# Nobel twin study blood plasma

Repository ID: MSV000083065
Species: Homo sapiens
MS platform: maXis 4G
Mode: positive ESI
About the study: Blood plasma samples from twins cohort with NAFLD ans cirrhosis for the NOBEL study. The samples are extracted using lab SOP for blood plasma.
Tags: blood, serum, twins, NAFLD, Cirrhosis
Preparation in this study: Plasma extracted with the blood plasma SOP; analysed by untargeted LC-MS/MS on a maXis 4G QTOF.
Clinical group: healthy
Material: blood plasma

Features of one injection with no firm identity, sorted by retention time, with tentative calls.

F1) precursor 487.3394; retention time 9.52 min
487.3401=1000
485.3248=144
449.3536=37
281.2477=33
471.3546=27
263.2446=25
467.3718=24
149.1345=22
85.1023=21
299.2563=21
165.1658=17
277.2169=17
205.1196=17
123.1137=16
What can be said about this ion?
Tentative composition C30H47O5+. A better scan would help confirm this.

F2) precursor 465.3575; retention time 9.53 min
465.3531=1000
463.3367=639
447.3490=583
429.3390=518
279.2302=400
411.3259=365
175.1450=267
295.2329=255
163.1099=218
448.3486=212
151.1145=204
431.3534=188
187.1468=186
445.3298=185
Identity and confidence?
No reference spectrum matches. No formula scored well. Mass differences fit 3 H2O to 411.3259.

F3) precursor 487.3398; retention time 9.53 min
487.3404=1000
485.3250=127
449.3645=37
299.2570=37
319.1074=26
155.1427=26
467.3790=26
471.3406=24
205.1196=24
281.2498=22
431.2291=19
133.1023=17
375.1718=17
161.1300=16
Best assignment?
Tentative composition C30H47O5+. A better scan would help confirm this.

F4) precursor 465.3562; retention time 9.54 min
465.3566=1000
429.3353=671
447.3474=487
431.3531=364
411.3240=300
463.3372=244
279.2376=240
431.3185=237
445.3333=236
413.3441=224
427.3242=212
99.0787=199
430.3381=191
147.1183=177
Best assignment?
Tentative composition C28H49O5+.

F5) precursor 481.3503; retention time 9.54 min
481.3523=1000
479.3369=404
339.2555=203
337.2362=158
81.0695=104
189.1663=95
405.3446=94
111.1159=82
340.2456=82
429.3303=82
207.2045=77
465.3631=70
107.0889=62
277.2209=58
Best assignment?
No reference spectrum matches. No formula scored well. Low-mass fragments fit 81.0695 C6H9+.

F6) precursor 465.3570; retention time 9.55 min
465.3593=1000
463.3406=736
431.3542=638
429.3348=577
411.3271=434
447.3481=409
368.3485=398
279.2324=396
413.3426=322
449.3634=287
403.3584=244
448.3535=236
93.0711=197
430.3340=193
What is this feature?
The ion is C28H49O5+.

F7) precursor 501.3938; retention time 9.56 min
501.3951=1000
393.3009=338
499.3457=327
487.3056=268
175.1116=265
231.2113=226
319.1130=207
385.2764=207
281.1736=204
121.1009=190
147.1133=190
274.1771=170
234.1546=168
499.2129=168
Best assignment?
Tentative composition C32H53O4+. Some main peaks are unassigned, so the spectrum may be mixed.

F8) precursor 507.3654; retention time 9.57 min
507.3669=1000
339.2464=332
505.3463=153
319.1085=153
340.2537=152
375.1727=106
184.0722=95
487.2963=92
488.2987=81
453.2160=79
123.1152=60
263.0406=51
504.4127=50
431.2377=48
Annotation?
Tentative composition C28H52NaO6+. A better scan would help confirm this.

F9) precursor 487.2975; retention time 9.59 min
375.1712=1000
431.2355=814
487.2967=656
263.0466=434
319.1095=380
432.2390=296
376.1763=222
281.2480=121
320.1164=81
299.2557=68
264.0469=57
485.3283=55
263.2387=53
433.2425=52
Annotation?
[M+H]+ of C29H43O4P; best candidate, uncertain: CC(C)(C)c1cc2c(c(C(C)(C)C)c1)OP(=O)(O)Oc1c(cc(C(C)(C)C)cc1C(C)(C)C)C2. (p = 0.55).
Structure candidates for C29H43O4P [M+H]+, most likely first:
- 55% CC(C)(C)c1cc2c(c(C(C)(C)C)c1)OP(=O)(O)Oc1c(cc(C(C)(C)C)cc1C(C)(C)C)C2
- 3% COP1(=O)Oc2c(cc(C(C)(C)C)cc2C(C)(C)C)-c2cc(C(C)(C)C)cc(C(C)(C)C)c2O1
- 3% CC(C)(C)c1cc(C(C)(C)C)c2cc1Cc1cc(c(C(C)(C)C)cc1C(C)(C)C)OP(=O)(O)O2
- 39% none of these
Annotated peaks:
- 487.2967 C29H44O4P+ precursor
- 375.1712 C21H28O4P+
- 319.1095 C17H20O4P+
- 263.0466 C13H12O4P+

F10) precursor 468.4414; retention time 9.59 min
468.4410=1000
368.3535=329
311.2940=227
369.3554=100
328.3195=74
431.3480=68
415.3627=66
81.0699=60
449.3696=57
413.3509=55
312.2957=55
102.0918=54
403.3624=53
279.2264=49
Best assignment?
Tentative composition C29H58NO3+.

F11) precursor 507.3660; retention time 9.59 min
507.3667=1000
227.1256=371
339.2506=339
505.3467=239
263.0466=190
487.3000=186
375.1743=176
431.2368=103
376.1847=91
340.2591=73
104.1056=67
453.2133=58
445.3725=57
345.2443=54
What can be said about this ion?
Tentative composition C28H52NaO6+. A better scan would help confirm this.

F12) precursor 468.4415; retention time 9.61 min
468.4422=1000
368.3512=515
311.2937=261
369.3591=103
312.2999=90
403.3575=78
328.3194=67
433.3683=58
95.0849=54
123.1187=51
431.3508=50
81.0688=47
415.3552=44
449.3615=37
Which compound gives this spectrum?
Tentative composition C29H58NO3+. (p = 0.80).
Structure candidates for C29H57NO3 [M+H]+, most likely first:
- 14% CCCCCCCCCCCCCCCCCC(=O)OCCN1C(C)(C)CC(O)CC1(C)C
- 86% none of these
Annotated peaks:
- 468.4422 C29H58NO3+ precursor
- 368.3512 C23H46NO2+
- 328.3194 C20H42NO2+
- 311.2937 C20H39O2+
- 95.0849 C7H11+
- 81.0688 C6H9+

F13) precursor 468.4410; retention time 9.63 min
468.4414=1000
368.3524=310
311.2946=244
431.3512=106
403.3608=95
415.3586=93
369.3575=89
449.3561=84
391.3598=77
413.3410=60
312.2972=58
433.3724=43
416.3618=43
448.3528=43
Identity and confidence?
The ion is C29H58NO3+.

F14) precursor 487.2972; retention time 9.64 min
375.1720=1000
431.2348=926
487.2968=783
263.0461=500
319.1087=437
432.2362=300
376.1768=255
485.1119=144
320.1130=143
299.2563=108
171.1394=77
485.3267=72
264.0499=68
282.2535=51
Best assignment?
[M+H]+ of C29H43O4P; best candidate, uncertain: CC(C)(C)c1cc2c(c(C(C)(C)C)c1)OP(=O)(O)Oc1c(cc(C(C)(C)C)cc1C(C)(C)C)C2. (p = 0.54).
Structure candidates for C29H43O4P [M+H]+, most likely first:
- 54% CC(C)(C)c1cc2c(c(C(C)(C)C)c1)OP(=O)(O)Oc1c(cc(C(C)(C)C)cc1C(C)(C)C)C2
- 3% COP1(=O)Oc2c(cc(C(C)(C)C)cc2C(C)(C)C)-c2cc(C(C)(C)C)cc(C(C)(C)C)c2O1
- 3% CC(C)(C)c1cc(C(C)(C)C)c2cc1Cc1cc(c(C(C)(C)C)cc1C(C)(C)C)OP(=O)(O)O2
- 40% none of these
Annotated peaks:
- 487.2968 C29H44O4P+ precursor
- 431.2348 C25H36O4P+ (C4H8 lost)
- 375.1720 C21H28O4P+
- 319.1087 C17H20O4P+
- 263.0461 C13H12O4P+

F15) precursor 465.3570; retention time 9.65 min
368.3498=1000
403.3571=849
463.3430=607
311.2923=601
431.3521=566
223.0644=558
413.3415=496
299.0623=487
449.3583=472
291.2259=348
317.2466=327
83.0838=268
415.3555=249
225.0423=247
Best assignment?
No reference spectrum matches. No formula scored well.

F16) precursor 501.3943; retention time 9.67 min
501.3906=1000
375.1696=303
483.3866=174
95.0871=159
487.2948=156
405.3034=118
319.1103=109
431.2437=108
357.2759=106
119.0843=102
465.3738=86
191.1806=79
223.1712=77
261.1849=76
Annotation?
The ion is C32H53O4+. A better scan would help confirm this.

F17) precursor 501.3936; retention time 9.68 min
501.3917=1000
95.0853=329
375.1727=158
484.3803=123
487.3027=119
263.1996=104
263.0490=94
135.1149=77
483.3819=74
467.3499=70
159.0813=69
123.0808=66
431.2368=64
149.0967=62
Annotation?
The ion is C32H53O4+.

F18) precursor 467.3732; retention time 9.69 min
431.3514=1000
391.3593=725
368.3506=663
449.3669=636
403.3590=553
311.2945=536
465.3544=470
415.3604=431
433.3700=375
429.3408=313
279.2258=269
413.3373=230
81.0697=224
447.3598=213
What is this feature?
Tentative composition C28H51O5+.

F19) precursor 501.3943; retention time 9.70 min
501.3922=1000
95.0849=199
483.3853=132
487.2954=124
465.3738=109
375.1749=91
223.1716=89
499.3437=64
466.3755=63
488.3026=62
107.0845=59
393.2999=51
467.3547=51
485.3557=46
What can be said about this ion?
The ion is C32H53O4+. A better scan would help confirm this.

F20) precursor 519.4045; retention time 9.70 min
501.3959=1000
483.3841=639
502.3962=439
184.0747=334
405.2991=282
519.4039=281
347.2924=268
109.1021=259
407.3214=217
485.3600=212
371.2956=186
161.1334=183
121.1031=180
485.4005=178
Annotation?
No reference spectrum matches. No formula scored well.

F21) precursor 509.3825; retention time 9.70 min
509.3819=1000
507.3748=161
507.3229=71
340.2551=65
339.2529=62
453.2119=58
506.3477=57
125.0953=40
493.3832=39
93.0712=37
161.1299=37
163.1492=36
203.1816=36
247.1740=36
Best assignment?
Tentative composition C30H53O6+. A better scan would help confirm this.

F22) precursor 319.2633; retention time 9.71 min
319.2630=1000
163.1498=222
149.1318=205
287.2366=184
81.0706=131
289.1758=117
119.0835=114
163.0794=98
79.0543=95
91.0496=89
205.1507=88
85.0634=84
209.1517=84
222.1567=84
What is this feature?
Tentative composition C21H35O2+.

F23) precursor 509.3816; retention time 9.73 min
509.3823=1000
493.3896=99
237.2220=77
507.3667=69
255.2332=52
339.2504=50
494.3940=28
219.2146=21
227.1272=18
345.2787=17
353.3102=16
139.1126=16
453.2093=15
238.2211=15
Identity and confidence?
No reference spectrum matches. No formula scored well.

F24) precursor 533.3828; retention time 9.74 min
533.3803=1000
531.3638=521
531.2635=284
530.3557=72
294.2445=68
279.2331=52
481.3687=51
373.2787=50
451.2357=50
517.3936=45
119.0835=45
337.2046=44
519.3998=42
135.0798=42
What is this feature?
Tentative composition C32H53O6+.

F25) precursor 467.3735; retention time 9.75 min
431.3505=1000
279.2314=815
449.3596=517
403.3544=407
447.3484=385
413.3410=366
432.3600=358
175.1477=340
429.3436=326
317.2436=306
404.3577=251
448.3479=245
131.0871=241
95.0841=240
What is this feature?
Tentative composition C28H51O5+.

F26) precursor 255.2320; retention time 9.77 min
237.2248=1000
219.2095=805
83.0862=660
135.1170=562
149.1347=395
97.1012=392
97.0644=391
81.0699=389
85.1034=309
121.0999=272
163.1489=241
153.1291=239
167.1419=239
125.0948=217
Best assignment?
The ion is C16H31O2+. A better scan would help confirm this. (p = 0.98).
Annotated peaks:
- 219.2095 C16H27+ (2 H2O lost)
- 167.1419 C11H19O+ (C5H12O lost)
- 135.1170 C10H15+
- 97.1012 C7H13+
- 97.0644 C6H9O+
- 83.0862 C6H11+
- 81.0699 C6H9+

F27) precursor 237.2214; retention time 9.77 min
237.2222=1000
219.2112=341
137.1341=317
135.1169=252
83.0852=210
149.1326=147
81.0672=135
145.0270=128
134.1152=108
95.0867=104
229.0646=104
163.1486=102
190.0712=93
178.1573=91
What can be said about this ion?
The ion is C16H29O+.

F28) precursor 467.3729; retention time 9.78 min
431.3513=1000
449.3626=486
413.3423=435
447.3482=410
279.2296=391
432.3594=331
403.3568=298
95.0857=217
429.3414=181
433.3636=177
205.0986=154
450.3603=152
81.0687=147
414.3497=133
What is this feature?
The ion is C28H51O5+.

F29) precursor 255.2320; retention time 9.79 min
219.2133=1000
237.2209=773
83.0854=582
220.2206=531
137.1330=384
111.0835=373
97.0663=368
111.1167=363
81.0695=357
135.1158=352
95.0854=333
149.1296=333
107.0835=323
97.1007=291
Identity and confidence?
The ion is C16H31O2+.
